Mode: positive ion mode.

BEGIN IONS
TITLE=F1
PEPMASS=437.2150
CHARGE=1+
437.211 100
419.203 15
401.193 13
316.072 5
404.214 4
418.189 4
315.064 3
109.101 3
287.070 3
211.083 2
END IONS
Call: Mass differences fit 2 H2O to 401.193. By mass alone: 109.101 C8H13+. tR 4.4 min.

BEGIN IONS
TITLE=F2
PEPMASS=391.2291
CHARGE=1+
177.088 100 C7H9N6+
207.098 83 C8H11N6O+
283.151 34
149.023 29 C8H5O3+
359.146 16
275.037 11
336.003 6
303.031 5
178.092 5
208.102 5
END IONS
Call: Likely Hexa(methoxymethyl)melamine, COCN(COC)c1nc(N(COC)COC)nc(N(COC)COC)n1 (C15H30N6O6, [M+H]+). Class: Organonitrogen compounds. Confidence 0.89. tR 4.4 min.
Ranked candidates for C15H30N6O6 [M+H]+: 89% Hexa(methoxymethyl)melamine, COCN(COC)c1nc(N(COC)COC)nc(N(COC)COC)n1 | 11% none of these

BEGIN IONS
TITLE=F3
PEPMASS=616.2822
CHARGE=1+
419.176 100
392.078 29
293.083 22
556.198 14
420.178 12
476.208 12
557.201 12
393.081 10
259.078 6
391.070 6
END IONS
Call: Formula candidates: C33H41F3N3O3S+ (76% of fragment height). tR 4.5 min.

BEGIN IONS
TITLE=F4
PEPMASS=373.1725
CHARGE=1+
373.172 100 C18H26N2NaO5+ precursor
331.162 100 C16H24N2NaO4+ loss of C2H2O
178.084 25 C8H13NNaO2+
164.068 24 C7H11NNaO2+
332.165 11
313.151 9 C16H22N2NaO3+ loss of C2H4O2
END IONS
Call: Best ion formula, uncertain: C18H26N2NaO5+. Confidence 0.58. tR 4.4 min.
Ranked candidates for C18H26N2O5 [M+Na]+: 6% COC(=O)C(Cc1ccc(O)cc1)NC(=O)C(CC(C)C)NC(C)=O | 5% COc1ccc(N(CCC(=O)NCC2CCCO2)C(C)=O)c(OC)c1 | 4% COc1ccc(N(CCNC(=O)C2CCOCC2)C(C)=O)c(OC)c1 | 85% none of these

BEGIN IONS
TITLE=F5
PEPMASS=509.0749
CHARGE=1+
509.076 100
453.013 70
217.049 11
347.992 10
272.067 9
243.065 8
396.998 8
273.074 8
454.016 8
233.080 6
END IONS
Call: Formula candidates: C23H17N4O8S+ (88% of fragment height). Mass differences fit C4H8 to 453.013. tR 4.5 min.

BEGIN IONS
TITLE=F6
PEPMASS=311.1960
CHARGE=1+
311.196 100 C16H27N2O4+ precursor
265.190 50 C15H25N2O2+ loss of CH2O2
86.096 45 C5H12N+
220.169 24 C14H22NO+ loss of C2H5NO3
266.174 12 C15H24NO3+ loss of CH3NO
180.101 7 C10H14NO2+
152.107 7 C9H14NO+
283.201 6 C15H27N2O3+ loss of CO
138.127 6 C9H16N+
156.102 5 C8H14NO2+
END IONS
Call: Best ion formula, uncertain: C16H27N2O4+. A better scan would help confirm this. Confidence 0.75. tR 4.4 min.

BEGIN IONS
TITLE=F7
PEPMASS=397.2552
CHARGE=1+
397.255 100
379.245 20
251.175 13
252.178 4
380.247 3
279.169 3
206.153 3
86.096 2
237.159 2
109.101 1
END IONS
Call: Likely formula C20H38O6 ([M+Na]+, ion C20H38NaO6+). tR 4.4 min.

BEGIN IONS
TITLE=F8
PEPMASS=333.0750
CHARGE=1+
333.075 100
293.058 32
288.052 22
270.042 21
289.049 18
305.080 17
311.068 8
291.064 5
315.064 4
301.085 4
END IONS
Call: Ion formula C20H13O5+; adduct and structure open. A better scan would help confirm this. tR 4.4 min.

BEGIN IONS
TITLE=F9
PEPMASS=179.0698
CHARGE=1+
161.059 100 C10H9O2+ loss of H2O
179.070 63 C10H11O3+ precursor
133.065 30 C9H9O+ loss of CH2O2
120.044 27
138.091 11
124.039 10
151.075 8 C9H11O2+ loss of CO
134.096 7
138.055 6
162.065 6
END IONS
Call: Likely formula C10H10O3 ([M+H]+, ion C10H11O3+). A better scan would help confirm this. Confidence 0.85. tR 4.5 min.

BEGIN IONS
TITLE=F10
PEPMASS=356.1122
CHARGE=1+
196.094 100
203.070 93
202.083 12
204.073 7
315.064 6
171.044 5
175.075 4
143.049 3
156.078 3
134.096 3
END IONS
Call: Ion formula C19H18NO6+; adduct and structure open. tR 4.4 min.

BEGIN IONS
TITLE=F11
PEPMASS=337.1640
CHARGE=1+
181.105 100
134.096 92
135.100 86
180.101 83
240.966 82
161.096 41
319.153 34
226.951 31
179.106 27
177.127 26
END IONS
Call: Mass differences fit H2O to 319.153. By mass alone: 134.096 C9H12N+. tR 4.4 min.

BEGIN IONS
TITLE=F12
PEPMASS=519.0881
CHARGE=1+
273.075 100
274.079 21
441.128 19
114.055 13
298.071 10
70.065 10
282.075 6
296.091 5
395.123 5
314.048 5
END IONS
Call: Formula candidates: C23H23N2O8S2+ (97% of fragment height). By mass alone: 114.055 C5H8NO2+, 70.065 C4H8N+. tR 4.5 min.

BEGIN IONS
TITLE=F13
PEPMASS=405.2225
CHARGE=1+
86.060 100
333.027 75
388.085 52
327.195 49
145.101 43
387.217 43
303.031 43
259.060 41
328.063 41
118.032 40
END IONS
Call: Best ion formula, uncertain: C21H34NaO6+. A better scan would help confirm this. tR 4.5 min.

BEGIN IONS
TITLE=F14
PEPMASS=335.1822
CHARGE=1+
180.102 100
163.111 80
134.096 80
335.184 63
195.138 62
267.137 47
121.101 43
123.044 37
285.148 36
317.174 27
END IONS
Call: By mass alone: 163.111 C11H15O+, 134.096 C9H12N+, 123.044 C7H7O2+, 121.101 C9H13+. tR 4.5 min.

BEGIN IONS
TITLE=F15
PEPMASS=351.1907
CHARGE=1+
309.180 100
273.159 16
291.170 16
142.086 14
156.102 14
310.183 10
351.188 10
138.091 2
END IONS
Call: Formula candidates: C18H27N2O5+ (82% of fragment height). If right, neutral C18H26N2O5, [M+H]+. If C18H27N2O5+: fragment formulas: 309.180 C16H25N2O4+, 291.170 C16H23N2O3+, 273.159 C16H21N2O2+, 156.102 C8H14NO2+, 142.086 C7H12NO2+. Mass differences fit C2H2O to 309.180, C2H4O2 to 291.170. tR 4.4 min.

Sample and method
Sample origin: Alternaria
MS platform: Q Exactive
Method: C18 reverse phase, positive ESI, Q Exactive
Extract: ethyl acetate
Material: fungal culture extract
Time: 3 weeks
Study: Chemical and Genetic Fungal Diversity
MassIVE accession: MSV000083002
